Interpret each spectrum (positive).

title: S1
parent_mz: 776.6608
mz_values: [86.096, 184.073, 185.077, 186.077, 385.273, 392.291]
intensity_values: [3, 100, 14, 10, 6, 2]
Tentatively the lipid SM 38:1;O2 (C43H87N2O6P, [M+NH4]+). This ion alone may not settle the call. Estimated probability 0.53. The spectrum may be mixed. Retention 20.3 min. Energy setting: 27.5.
Peak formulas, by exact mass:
385.273: C25H37O3+

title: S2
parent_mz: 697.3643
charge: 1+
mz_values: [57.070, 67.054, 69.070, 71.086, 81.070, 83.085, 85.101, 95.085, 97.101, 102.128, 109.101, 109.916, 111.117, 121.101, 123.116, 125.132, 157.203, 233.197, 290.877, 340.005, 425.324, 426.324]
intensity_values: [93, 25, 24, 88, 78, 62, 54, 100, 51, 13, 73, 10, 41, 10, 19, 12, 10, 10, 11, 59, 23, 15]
Small ions: 125.132 C9H17+, 123.116 C9H15+, 121.101 C9H13+, 111.117 C8H15+, 109.101 C8H13+, 102.128 C6H16N+, 97.101 C7H13+, 95.085 C7H11+, 85.101 C6H13+, 83.085 C6H11+, 81.070 C6H9+, 71.086 C5H11+, 69.070 C5H9+, 67.054 C5H7+, 57.070 C4H9+. Formula: undetermined. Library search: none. Retention 20.4 min. Energy setting: 27.5.

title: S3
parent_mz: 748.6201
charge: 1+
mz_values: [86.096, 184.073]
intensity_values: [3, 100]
Likely the lipid PC O-34:0 (C42H86NO7P, [M+H]+). Estimated probability 0.84. Retention 20.5 min. Energy setting: 27.5.

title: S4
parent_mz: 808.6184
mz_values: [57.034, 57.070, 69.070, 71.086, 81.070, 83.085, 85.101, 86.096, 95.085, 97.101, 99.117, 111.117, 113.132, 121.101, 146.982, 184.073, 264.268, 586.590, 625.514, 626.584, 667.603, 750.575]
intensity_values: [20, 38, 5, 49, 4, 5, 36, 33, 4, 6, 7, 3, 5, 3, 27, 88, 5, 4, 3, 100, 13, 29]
Small ions: 99.117 C7H15+, 97.101 C7H13+, 86.096 C5H12N+, 85.101 C6H13+, 83.085 C6H11+, 71.086 C5H11+, 69.070 C5H9+, 57.070 C4H9+, 57.034 C3H5O+. Formula: undetermined. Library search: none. Retention 20.9 min. Energy setting: 27.5.

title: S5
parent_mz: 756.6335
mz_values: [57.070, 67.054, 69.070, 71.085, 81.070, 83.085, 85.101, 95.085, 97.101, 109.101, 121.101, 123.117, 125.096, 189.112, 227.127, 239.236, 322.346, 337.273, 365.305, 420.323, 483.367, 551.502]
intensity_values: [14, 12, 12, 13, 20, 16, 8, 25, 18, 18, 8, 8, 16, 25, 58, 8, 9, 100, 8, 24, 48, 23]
Formula candidates: C44H86NO8+ (95% of fragment height). Top candidate: [M+H]+ of C44H85NO8. Assuming C44H86NO8+: fragments: 551.502 C35H67O4+, 483.367 C28H51O6+, 365.305 C23H41O3+, 337.273 C21H37O3+, 322.346 C22H44N+, 239.236 C16H31O+, 227.127 C12H19O4+, 189.112 C9H17O4+, 125.096 C8H13O+, 123.117 C9H15+, 121.101 C9H13+, 109.101 C8H13+, 97.101 C7H13+, 95.085 C7H11+, 85.101 C6H13+, 83.085 C6H11+, 81.070 C6H9+, 71.085 C5H11+, 69.070 C5H9+, 67.054 C5H7+, 57.070 C4H9+. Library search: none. The spectrum may be mixed. Retention 21.1 min. Energy setting: 27.5.

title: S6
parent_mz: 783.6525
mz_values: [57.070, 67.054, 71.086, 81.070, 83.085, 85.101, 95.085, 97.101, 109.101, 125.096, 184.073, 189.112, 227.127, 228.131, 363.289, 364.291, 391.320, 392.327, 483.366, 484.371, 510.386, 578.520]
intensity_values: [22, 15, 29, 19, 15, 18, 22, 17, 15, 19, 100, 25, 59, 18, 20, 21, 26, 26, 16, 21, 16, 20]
Small ions: 125.096 C8H13O+, 109.101 C8H13+, 97.101 C7H13+, 95.085 C7H11+, 85.101 C6H13+, 83.085 C6H11+, 81.070 C6H9+, 71.086 C5H11+, 67.054 C5H7+, 57.070 C4H9+. Formula: undetermined. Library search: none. Retention 21.1 min. Energy setting: 27.5.

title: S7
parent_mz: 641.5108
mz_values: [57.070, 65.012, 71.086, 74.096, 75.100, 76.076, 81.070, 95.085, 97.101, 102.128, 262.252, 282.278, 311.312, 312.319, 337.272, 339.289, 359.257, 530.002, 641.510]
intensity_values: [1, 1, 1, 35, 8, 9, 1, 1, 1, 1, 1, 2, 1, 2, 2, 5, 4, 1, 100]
Tentative composition C39H70NaO5+. A better scan would help confirm this. Retention 21.2 min. Energy setting: 27.5.

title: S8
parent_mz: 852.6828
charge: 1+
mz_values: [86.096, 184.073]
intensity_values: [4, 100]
Likely the lipid PC O-42:4 (C50H94NO7P, [M+H]+). Estimated probability 0.89. Retention 21.4 min. Energy setting: 27.5.

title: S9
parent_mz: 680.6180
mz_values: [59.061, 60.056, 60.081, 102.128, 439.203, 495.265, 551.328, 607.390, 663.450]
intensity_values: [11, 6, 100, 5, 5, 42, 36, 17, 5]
Tentative composition C42H82NO5+. The call may need more than this one scan. Much of the strong signal is not assigned to this ion. Retention 21.5 min. Energy setting: 27.5.

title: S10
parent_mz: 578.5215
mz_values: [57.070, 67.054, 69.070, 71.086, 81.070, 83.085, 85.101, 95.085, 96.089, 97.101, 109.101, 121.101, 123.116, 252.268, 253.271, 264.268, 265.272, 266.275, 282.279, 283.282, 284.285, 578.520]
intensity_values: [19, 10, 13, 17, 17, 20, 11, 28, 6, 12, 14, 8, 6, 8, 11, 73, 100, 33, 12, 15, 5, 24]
Ion formula C37H69O4+; adduct and structure open. What was isolated is the M+1 isotope of that ion. Retention 21.5 min. Energy setting: 27.5.

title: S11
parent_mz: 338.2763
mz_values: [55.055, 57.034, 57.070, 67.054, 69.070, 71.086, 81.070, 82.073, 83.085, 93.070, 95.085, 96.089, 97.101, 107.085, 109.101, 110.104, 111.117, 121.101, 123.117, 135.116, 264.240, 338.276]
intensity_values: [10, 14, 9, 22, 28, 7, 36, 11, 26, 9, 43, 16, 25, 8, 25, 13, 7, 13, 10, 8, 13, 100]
Tentatively the lipid MG 18:2 (C21H38O4, [M+H-H2O]+). What was isolated is the M+1 isotope of that ion. Estimated probability 0.65. Retention 21.6 min. Energy setting: 27.5.

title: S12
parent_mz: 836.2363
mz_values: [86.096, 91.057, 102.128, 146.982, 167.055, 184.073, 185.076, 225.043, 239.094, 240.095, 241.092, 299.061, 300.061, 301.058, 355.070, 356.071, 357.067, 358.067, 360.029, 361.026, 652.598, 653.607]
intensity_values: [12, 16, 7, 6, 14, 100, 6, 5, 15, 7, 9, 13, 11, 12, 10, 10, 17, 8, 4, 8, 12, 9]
Small ions: 102.128 C6H16N+, 86.096 C5H12N+. Formula: undetermined. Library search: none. Retention 21.7 min. Energy setting: 27.5.

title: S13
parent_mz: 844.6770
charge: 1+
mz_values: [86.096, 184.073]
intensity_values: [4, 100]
Ion C48H95NO8P+, likely [M+H]+ of C48H94NO8P; structure open. Estimated probability 0.88. Retention 21.7 min. Energy setting: 27.5.

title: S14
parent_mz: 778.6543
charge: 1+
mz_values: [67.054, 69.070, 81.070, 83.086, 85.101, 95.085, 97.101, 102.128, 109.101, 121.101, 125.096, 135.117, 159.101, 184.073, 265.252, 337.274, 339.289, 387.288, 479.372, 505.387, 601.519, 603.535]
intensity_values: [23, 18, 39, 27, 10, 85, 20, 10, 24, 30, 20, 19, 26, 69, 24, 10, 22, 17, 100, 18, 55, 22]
Small ions: 159.101 C8H15O3+, 135.117 C10H15+, 125.096 C8H13O+, 121.101 C9H13+, 109.101 C8H13+, 102.128 C6H16N+, 97.101 C7H13+, 95.085 C7H11+, 85.101 C6H13+, 83.086 C6H11+, 81.070 C6H9+, 69.070 C5H9+, 67.054 C5H7+. Formula: undetermined. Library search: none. Retention 21.7 min. Energy setting: 27.5.

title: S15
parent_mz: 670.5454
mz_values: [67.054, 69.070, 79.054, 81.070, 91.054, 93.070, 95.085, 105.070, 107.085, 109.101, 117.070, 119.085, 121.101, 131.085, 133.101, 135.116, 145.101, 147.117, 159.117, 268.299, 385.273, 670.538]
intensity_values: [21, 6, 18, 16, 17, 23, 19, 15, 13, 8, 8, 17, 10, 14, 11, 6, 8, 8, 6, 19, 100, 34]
Small ions: 159.117 C12H15+, 147.117 C11H15+, 145.101 C11H13+, 135.116 C10H15+, 133.101 C10H13+, 131.085 C10H11+, 121.101 C9H13+, 119.085 C9H11+, 117.070 C9H9+, 109.101 C8H13+, 107.085 C8H11+, 105.070 C8H9+, 95.085 C7H11+, 93.070 C7H9+, 91.054 C7H7+, 81.070 C6H9+, 79.054 C6H7+, 69.070 C5H9+, 67.054 C5H7+. Often a marker: 91.054 (benzyl or tropylium); isomers are possible. Formula: undetermined. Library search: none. The spectrum may be mixed. Retention 21.8 min. Energy setting: 27.5.

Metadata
Acquired on: Thermo Q Exactive Orbitrap
Run type: pooled QC
Method: positive mode
Sample: treatment: High Fat Diet; sample source: Heart; material: Heart; genotype: CHCHD10 S55L Het
Data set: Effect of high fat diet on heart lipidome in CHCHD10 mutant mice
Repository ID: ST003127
